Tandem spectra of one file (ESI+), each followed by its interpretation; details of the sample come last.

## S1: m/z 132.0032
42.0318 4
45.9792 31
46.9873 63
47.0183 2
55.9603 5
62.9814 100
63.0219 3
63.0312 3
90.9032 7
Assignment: Reads as inorganic or metal-containing ion. Confidence 0.80. tR 14 s.

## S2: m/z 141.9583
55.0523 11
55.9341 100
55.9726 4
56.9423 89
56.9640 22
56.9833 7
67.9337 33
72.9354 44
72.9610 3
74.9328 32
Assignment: Reads as inorganic or metal-containing ion. Confidence 0.80. tR 15 s.

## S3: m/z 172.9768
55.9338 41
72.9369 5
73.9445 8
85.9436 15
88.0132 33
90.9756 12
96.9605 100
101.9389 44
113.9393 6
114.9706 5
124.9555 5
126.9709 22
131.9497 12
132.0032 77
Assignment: Reads as inorganic or metal-containing ion. Confidence 0.80. tR 15 s.

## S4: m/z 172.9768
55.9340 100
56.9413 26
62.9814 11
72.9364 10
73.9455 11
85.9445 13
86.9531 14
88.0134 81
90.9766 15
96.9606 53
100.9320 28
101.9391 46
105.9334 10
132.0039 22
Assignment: Reads as inorganic or metal-containing ion. Confidence 0.80. tR 15 s.

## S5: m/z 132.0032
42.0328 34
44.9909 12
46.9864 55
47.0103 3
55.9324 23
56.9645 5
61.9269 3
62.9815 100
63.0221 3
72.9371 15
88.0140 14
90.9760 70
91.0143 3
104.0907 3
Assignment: Reads as inorganic or metal-containing ion. Confidence 0.80. tR 17 s.

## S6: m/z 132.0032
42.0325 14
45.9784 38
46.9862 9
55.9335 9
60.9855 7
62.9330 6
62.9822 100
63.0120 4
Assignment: Reads as inorganic or metal-containing ion. Confidence 0.80. tR 17 s.

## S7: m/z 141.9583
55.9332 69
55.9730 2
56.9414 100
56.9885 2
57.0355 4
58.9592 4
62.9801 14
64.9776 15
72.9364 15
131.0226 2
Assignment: Reads as inorganic or metal-containing ion. Confidence 0.80. tR 17 s.

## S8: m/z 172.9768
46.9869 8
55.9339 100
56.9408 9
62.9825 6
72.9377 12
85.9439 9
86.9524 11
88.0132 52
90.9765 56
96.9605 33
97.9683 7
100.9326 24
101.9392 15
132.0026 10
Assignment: Reads as inorganic or metal-containing ion. Confidence 0.80. tR 18 s.

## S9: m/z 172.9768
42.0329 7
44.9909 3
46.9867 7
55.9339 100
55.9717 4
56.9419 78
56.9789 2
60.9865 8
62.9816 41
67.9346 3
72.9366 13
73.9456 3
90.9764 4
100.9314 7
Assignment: Reads as inorganic or metal-containing ion. Confidence 0.80. tR 18 s.

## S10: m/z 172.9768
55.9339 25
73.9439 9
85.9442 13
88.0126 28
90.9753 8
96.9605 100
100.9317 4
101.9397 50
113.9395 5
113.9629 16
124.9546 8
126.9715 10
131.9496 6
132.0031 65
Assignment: Reads as inorganic or metal-containing ion. Confidence 0.80. tR 19 s.

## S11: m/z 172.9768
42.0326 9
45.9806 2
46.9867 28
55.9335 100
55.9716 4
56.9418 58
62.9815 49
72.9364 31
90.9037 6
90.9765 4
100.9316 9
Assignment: Reads as inorganic or metal-containing ion. Confidence 0.80. tR 19 s.

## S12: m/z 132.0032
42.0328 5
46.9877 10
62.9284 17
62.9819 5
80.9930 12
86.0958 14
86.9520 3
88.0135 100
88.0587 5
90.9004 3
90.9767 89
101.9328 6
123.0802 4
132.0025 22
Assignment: Probably not a sample metabolite as such: salt cluster ion, C3H4NO2Na2+. This scan alone may not settle the call. Confidence 0.95. tR 20 s.

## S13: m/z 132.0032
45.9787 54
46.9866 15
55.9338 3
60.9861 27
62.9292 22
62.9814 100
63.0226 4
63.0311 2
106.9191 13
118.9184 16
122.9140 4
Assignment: Reads as inorganic or metal-containing ion. Confidence 0.80. tR 20 s.

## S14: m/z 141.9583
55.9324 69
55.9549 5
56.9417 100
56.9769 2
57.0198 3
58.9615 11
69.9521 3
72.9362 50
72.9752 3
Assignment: Reads as inorganic or metal-containing ion. This scan alone may not settle the call. Confidence 0.78. tR 20 s.

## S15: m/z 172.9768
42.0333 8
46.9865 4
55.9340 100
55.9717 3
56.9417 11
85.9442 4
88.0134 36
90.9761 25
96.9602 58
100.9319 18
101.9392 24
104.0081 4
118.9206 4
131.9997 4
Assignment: Reads as inorganic or metal-containing ion. Confidence 0.80. tR 21 s.

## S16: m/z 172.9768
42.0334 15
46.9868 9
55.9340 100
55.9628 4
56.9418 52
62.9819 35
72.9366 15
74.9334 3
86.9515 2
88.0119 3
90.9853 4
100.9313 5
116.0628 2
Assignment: Reads as inorganic or metal-containing ion. Confidence 0.80. tR 21 s.

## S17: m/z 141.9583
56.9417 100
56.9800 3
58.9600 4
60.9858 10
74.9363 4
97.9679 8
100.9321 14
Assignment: Reads as inorganic or metal-containing ion. Confidence 0.80. tR 22 s.

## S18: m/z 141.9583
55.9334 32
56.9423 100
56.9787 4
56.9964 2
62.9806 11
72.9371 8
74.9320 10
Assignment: Reads as inorganic or metal-containing ion. Confidence 0.80. tR 22 s.

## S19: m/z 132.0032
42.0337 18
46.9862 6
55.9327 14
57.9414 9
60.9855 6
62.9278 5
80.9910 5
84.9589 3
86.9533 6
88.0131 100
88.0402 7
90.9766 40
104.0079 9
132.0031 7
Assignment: Probably not a sample metabolite as such: salt cluster ion, C3H4NO2Na2+. This scan alone may not settle the call. Confidence 0.95. tR 23 s.

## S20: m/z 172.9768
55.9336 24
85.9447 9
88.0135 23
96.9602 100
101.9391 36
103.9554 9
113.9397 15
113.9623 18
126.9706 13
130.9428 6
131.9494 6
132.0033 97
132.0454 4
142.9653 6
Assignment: Reads as inorganic or metal-containing ion. Confidence 0.80. tR 23 s.

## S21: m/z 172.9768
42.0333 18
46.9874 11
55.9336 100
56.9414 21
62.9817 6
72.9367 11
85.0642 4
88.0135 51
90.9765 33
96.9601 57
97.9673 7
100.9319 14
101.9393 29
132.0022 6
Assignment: Reads as inorganic or metal-containing ion. Confidence 0.80. tR 23 s.

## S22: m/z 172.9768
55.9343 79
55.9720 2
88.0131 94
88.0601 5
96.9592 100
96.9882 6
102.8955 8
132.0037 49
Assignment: Reads as inorganic or metal-containing ion. Confidence 0.80. tR 25 s.

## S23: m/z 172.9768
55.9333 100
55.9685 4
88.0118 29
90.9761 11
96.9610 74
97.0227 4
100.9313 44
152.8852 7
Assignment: Reads as inorganic or metal-containing ion. Confidence 0.80. tR 25 s.

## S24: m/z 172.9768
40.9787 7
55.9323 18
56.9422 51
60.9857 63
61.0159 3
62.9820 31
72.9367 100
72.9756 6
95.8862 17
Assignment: Reads as inorganic or metal-containing ion. This scan alone may not settle the call. Confidence 0.78. tR 25 s.

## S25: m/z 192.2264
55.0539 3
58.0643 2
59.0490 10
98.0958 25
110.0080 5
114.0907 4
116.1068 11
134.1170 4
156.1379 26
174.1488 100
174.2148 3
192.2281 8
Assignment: Not annotated. tR 27 s.

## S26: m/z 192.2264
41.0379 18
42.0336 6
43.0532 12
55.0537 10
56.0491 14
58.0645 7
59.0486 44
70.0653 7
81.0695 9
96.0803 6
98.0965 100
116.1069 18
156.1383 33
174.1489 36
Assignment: Unknown. tR 27 s.

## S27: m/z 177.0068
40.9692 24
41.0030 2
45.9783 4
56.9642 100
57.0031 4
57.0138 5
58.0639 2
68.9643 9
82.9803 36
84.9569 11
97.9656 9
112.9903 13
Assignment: Reads as inorganic or metal-containing ion. Confidence 0.80. tR 30 s.

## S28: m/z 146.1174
42.0329 12 C2H4N+
42.0528 3
43.0399 8
55.0161 3
55.9339 12
55.9790 12
56.9645 12
56.9938 2
57.9396 3
58.0647 100 C3H8N+ (loss of C4H8O2)
60.9852 8
64.9759 13
86.0141 10
86.0956 37 C5H12N+ (loss of C2H4O2)
Assignment: Composition C7H16NO2+; not identified further. This scan alone may not settle the call. Confidence 0.97. tR 30 s.

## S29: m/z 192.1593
41.0380 3 C3H5+
55.9331 3
59.0474 5
81.0685 3 C6H9+
86.9523 3
98.0958 23 C6H12N+ (loss of C3H10O3)
110.0086 10
110.0965 4 C7H12N+ (loss of C2H10O3)
116.1069 7 C6H14NO+ (loss of C3H8O2)
118.0859 3 C5H12NO2+ (loss of C4H10O)
143.9490 5
156.1373 10 C9H18NO+ (loss of 2 H2O)
174.1486 42 C9H20NO2+ (loss of H2O)
192.1593 100 C9H22NO3+ precursor
Assignment: Likely Triisopropanolamine, CC(O)CN(CC(C)O)CC(C)O (C9H21NO3, [M+H]+). Likely class: Organonitrogen compounds. Confidence 0.83. tR 30 s.
Chance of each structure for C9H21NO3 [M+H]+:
  Triisopropanolamine, CC(O)CN(CC(C)O)CC(C)O: 83%
  not listed: 17%

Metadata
Run details: run type: blank
Title: Thapsia Chemical Defense
Keywords: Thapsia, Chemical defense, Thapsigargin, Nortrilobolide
